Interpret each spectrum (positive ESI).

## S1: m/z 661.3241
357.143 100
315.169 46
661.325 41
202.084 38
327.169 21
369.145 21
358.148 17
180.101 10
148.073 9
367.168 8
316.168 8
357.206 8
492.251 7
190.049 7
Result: C34H46N4NaO8+; most likely C34H46N4O8 as [M+Na]+. No structure assigned. Class: Tetrapyrroles and derivatives. Observed at 6.4 min.
Annotated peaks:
- 661.325 C34H46N4NaO8+ (precursor)
- 148.073 C7H11NNaO+

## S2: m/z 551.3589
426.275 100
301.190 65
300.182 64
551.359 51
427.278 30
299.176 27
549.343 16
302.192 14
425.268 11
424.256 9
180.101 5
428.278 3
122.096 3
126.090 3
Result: Ion formula probably C32H47N4O4+. Observed at 6.2 min.
Annotated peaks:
- 551.359 C32H47N4O4+ (precursor)
- 425.268 C27H37O4+ (loss of C5H10N4)
- 301.190 C18H25N2O2+

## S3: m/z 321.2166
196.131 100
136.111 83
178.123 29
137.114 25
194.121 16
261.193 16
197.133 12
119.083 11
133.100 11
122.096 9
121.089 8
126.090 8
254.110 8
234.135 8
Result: Ion formula probably C18H29N2O3+. Observed at 6.1 min.
Annotated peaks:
- 261.193 C16H25N2O+ (loss of C2H4O2)
- 196.131 C11H18NO2+ (loss of C7H11NO)
- 178.123 C11H16NO+ (loss of C7H13NO2)
- 136.111 C9H14N+ (loss of C9H15NO3)
- 133.100 C10H13+ (loss of C8H16N2O3)
- 126.090 C7H12NO+ (loss of C11H17NO2)
- 122.096 C8H12N+ (loss of C10H17NO3)
- 119.083 C9H11+

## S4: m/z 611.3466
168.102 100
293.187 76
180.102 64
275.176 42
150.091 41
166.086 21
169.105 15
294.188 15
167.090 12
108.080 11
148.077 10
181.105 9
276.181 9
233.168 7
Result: C33H47N4O7+; most likely C33H46N4O7 as [M+H]+. No structure assigned. Class: Tetrapyrroles and derivatives. Observed at 6.4 min.
Annotated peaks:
- 168.102 C9H14NO2+
- 167.090 C6H15O5+
- 166.086 C9H12NO2+
- 150.091 C9H12NO+
- 148.077 C9H10NO+
- 108.080 C7H10N+

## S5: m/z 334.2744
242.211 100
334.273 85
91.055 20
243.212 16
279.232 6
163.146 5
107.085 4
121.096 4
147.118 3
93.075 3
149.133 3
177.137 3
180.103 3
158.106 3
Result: C21H36NO2+; most likely C21H36NO2 as [M]+. No structure assigned. Observed at 6.2 min.
Possible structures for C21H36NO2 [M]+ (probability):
- C[N+](C)(CCCCCCCCCCCC(=O)O)Cc1ccccc1 (in silico) 13%
- something else 87%
Annotated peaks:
- 334.273 C21H36NO2+ (precursor)
- 279.232 C18H31O2+ (loss of C3H5N)
- 243.212 C18H27+ (loss of C3H9NO2)
- 242.211 C14H28NO2+ (loss of C7H8)
- 163.146 C12H19+ (loss of C9H17NO2)
- 107.085 C8H11+
- 91.055 C7H7+

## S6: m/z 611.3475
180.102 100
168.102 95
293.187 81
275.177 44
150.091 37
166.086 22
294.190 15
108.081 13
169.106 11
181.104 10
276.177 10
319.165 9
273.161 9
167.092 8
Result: C33H47N4O7+; most likely C33H46N4O7 as [M+H]+. No structure assigned. Class: Tetrapyrroles and derivatives. Observed at 6.4 min.
Annotated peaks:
- 168.102 C9H14NO2+
- 166.086 C9H12NO2+
- 150.091 C9H12NO+
- 108.081 C7H10N+

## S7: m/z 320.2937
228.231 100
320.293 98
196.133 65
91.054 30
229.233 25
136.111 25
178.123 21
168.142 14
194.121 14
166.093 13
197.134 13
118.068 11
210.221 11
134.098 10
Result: C21H38NO+; most likely C21H38NO as [M]+. No structure assigned. Observed at 6.2 min.
Possible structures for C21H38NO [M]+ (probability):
- benzyl-(2-hydroxydodecyl)-dimethylazanium, CCCCCCCCCCC(O)C[N+](C)(C)Cc1ccccc1 42%
- benzyl-(5-hydroxydodecyl)-dimethylazanium, CCCCCCCC(O)CCCC[N+](C)(C)Cc1ccccc1 3%
- something else 55%
Annotated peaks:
- 320.293 C21H38NO+ (precursor)
- 228.231 C14H30NO+ (loss of C7H8)
- 210.221 C14H28N+ (loss of C7H10O)
- 178.123 C11H16NO+ (loss of C10H22)
- 136.111 C9H14N+ (loss of C12H24O)
- 91.054 C7H7+

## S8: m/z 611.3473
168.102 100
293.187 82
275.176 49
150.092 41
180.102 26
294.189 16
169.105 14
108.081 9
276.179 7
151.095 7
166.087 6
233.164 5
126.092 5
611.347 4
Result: Ion formula probably C33H47N4O7+. Class: Tetrapyrroles and derivatives. Observed at 6.5 min.
Annotated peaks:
- 233.164 C14H21N2O+
- 168.102 C9H14NO2+
- 166.087 C9H12NO2+
- 150.092 C9H12NO+
- 126.092 C7H12NO+
- 108.081 C7H10N+

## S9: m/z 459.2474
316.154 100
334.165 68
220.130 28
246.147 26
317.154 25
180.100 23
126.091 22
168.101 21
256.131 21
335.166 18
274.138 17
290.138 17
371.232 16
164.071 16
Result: Candidate ion formulas, none certain: C25H35N2O6+ 0.47. Observed at 6.1 min.

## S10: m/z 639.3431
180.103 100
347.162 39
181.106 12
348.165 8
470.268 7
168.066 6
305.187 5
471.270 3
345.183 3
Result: Ion formula probably C34H47N4O8+. This scan alone may not settle the call. Observed at 6.4 min.
Annotated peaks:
- 168.066 C8H10NO3+

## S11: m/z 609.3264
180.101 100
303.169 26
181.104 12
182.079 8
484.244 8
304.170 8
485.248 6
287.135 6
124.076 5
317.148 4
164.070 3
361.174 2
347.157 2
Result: C33H45N4O7+; most likely C33H44N4O7 as [M+H]+. No structure assigned. Class: Tetrapyrroles and derivatives. Observed at 6.1 min.
Possible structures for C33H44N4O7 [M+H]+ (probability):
- CCC1=C(C)C(Cc2[nH]c(Cc3[nH]c(CC4NC(=O)C(C)=C4CCO)c(C)c3CCC(=O)O)c(CCC(=O)O)c2C)NC1=O 30%
- CC=C1C(=O)NC(Cc2[nH]c(Cc3[nH]c(=CC4NC(=O)C(C)C4CC)c(=CO)c3CCC(=O)O)c(CCC(=O)O)c2C)C1C 4%
- CCC1C(=O)NC(Cc2[nH]c(Cc3[nH]c(C=C4NC(=O)C(C)C4CC)c(C)c3CCC(=O)O)c(CCC(=O)O)c2C)C1=CO 4%
- something else 62%
Annotated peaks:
- 485.248 C28H37O7+ (loss of C5H8N4)
- 124.076 C7H10NO+

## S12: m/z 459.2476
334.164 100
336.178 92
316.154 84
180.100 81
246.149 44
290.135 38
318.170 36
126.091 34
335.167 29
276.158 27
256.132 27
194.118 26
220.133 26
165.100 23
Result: Candidate ion formulas, none certain: C25H35N2O6+ 0.18. Observed at 6.2 min.

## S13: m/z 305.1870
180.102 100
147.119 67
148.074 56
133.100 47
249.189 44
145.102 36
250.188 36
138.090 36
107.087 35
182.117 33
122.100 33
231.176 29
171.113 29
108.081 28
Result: C17H25N2O3+; most likely C17H24N2O3 as [M+H]+. No structure assigned. This scan alone may not settle the call. Observed at 6.4 min.
Annotated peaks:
- 231.176 C16H23O+ (loss of CH2N2O2)
- 182.117 C10H16NO2+ (loss of C7H9NO)
- 171.113 C8H15N2O2+ (loss of C9H10O)
- 148.074 C9H10NO+ (loss of C8H15NO2)
- 138.090 C8H12NO+ (loss of C9H13NO2)
- 133.100 C10H13+ (loss of C7H12N2O3)
- 108.081 C7H10N+ (loss of C10H15NO3)

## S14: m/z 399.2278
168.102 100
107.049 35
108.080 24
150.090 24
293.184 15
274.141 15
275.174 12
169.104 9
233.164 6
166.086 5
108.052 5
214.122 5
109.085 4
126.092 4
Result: C23H31N2O4+; most likely C23H30N2O4 as [M+H]+. No structure assigned. Observed at 6.1 min.
Annotated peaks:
- 293.184 C16H25N2O3+ (loss of C7H6O)
- 275.174 C16H23N2O2+ (loss of C7H8O2)
- 274.141 C16H20NO3+ (loss of C7H11NO)
- 233.164 C14H21N2O+ (loss of C9H10O3)
- 214.122 C14H16NO+ (loss of C9H15NO3)
- 168.102 C9H14NO2+
- 166.086 C9H12NO2+
- 150.090 C9H12NO+
- 108.080 C7H10N+
- 107.049 C7H7O+

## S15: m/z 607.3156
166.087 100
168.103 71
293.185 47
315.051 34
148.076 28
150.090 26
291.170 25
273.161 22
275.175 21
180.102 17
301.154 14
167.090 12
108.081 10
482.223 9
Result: C33H43N4O7+; most likely C33H42N4O7 as [M+H]+. No structure assigned. Class: Tetrapyrroles and derivatives. This scan alone may not settle the call. Observed at 6.4 min.
Annotated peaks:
- 482.223 C26H32N3O6+ (loss of C7H11NO)
- 301.154 C17H21N2O3+
- 168.103 C9H14NO2+
- 166.087 C9H12NO2+
- 150.090 C9H12NO+
- 148.076 C9H10NO+
- 108.081 C7H10N+

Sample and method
Listed for the study as a whole: Homo sapiens, Rattus norvegicus
Mass spectrometer: maXis
Preparation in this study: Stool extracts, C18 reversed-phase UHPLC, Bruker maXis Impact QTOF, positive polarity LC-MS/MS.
Material: stool
Method: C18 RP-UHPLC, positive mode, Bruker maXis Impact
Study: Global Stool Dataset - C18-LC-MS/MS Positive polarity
